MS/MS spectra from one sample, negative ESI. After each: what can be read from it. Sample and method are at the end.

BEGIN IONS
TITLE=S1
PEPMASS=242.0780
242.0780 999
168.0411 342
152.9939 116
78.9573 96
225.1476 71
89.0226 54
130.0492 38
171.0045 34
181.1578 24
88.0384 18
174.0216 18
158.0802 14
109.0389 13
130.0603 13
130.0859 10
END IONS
Tentative composition C7H17NO6P-. Another ion of the same compound would help confirm this. Estimated probability 0.53. RT 65 s. Collision energy 25.
Fragment ions: 130.0492 C5H8NO3-; 152.9939 C3H6O5P-; 168.0411 C4H11NO4P-; 171.0045 C3H8O6P-; 242.0780 C7H17NO6P- (precursor)

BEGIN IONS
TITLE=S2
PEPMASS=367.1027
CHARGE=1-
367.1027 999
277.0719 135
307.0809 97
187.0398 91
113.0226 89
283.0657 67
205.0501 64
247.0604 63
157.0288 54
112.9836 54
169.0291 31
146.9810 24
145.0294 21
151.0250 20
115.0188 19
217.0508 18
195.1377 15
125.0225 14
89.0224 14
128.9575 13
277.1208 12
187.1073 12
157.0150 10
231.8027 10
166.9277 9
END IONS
Losses from the precursor: C2H4O2 to 307.0809, C6H10O5 to 205.0501, C6H12O6 to 187.0398. RT 66 s. Collision energy 25.

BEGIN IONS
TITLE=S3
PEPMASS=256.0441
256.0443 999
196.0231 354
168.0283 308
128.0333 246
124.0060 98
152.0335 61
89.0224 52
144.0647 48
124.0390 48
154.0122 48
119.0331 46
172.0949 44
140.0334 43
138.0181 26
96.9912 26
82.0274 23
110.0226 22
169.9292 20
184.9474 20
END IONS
Losses from the precursor: C2H4O2 to 196.0231. RT 66 s. Collision energy 25.

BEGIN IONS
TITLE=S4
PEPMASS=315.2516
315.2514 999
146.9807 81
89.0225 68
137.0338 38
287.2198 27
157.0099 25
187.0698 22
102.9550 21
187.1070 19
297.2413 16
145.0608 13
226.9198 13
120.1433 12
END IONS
Tentative composition C18H35O4-. A better scan would help confirm this. RT 68 s. Collision energy 25.

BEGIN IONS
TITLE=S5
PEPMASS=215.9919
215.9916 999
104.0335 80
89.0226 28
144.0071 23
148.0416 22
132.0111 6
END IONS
Likely inorganic or metal-containing ion. A better scan would help confirm this. Estimated probability 0.78. The spectrum may be mixed. RT 68 s. Collision energy 25.

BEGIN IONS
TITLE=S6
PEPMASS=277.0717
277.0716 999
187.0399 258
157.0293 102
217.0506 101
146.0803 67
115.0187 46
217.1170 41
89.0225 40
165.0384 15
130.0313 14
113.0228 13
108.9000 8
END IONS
Losses from the precursor: C2H4O2 to 217.0506, C6H10O5 to 115.0187. RT 68 s. Collision energy 25.

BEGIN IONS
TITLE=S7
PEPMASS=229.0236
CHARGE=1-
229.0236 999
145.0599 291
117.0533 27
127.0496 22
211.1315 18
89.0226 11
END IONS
Likely inorganic or metal-containing ion. A better scan would help confirm this. Estimated probability 0.78. RT 68 s. Collision energy 25.

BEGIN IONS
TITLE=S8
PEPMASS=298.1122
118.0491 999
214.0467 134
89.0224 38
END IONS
The ion is C10H20NO9-. A better scan would help confirm this. Estimated probability 0.97. RT 68 s. Collision energy 25.
Structure candidates for C9H19NO7 [M+HCOO]-, most likely first: CC(O)C(N)C(=O)OCC(O)C(O)C(O)CO (in silico) 0.14; other 0.86
Fragment ions: 118.0491 C4H8NO3-; 214.0467 C9H10O6-•

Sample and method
Organism: Mus musculus
Mass spectrometer: Thermo Q Exactive Plus Orbitrap
Run details: method: negative mode, reversed phase C18; material: liver; genotype: wild type; treatment: normal diet; time: 16 weeks; chromatography: Reversed phase; ACQUITY UPLC CSH C18 (100 x 2.1mm,1.7um)
Title: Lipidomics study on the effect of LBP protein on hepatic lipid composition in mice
